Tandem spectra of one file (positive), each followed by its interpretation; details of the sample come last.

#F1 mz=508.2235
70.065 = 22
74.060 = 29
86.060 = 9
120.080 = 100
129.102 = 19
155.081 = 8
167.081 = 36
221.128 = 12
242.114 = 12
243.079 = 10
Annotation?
C23H34N5O6S+; most likely C23H33N5O6S as [M+H]+. No structure assigned. Class: Polypeptides. Retention time: 359 s.
Fragment ions: 70.065: C4H8N+; 74.060: C3H8NO+; 86.060: C4H8NO+; 120.080: C8H10N+; 129.102: C6H13N2O+; 155.081: C7H11N2O2+; 167.081: C8H11N2O2+; 221.128: C12H17N2O2+; 242.114: C10H16N3O4+

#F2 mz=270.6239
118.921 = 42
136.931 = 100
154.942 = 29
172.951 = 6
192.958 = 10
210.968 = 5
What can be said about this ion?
Likely inorganic or metal-containing ion. Retention time: 730 s.

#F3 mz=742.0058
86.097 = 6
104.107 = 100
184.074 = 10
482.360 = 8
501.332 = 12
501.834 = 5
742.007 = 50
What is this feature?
Small ions: 104.107 C5H14NO+, 86.097 C5H12N+. Commonly read as 104.107 (choline), though other structures fit. Retention time: 784 s.

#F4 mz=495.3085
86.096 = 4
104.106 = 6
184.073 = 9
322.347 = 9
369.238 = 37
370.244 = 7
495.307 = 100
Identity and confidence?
Small ions: 104.106 C5H14NO+, 86.096 C5H12N+. Commonly read as 104.106 (choline), though other structures fit. Retention time: 945 s.

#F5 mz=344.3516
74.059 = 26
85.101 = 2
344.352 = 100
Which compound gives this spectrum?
C21H46NO2+; most likely C21H45NO2 as [M+H]+. No structure assigned. Retention time: 1133 s.
Fragment ions: 74.059: C3H8NO+; 85.101: C6H13+; 344.352: C21H46NO2+ precursor
Chance of each structure for C21H45NO2 [M+H]+: 1-amino-3-octadecoxypropan-2-ol, CCCCCCCCCCCCCCCCCCOCC(O)CN: 0.11; 2-amino-3-octadecoxypropan-1-ol, CCCCCCCCCCCCCCCCCCOCC(N)CO: 0.04; something else: 0.85

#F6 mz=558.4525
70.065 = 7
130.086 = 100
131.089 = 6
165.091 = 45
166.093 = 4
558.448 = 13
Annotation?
Tentative formulas, best first: C35H60NO4+ (score 0.66, explains 81%). If C35H60NO4+: main product ions: 165.091 C10H13O2+, 130.086 C6H12NO2+, 70.065 C4H8N+. Retention time: 1206 s.

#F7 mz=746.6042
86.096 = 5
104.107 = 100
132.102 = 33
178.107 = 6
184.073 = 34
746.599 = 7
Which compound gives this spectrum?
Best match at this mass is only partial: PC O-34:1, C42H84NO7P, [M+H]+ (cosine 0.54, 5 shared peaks). Tentative formulas, best first: C42H85NO7P+ (score 0.82, explains 90%). Top candidate: [M+H]+ of C42H84NO7P. If C42H85NO7P+: peaks explained: 178.107 C7H16NO4+, 132.102 C6H14NO2+, 104.107 C5H14NO+, 86.096 C5H12N+. Retention time: 1275 s.

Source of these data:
Species: Orbicella faveolata
Instrument: impact II
Preparation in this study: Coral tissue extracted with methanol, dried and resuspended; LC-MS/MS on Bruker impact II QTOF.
Sample: treatment: epoxy; setting: ECA; time: Fall; health: healthy (SCTLD absent); material: coral tissue extract
Data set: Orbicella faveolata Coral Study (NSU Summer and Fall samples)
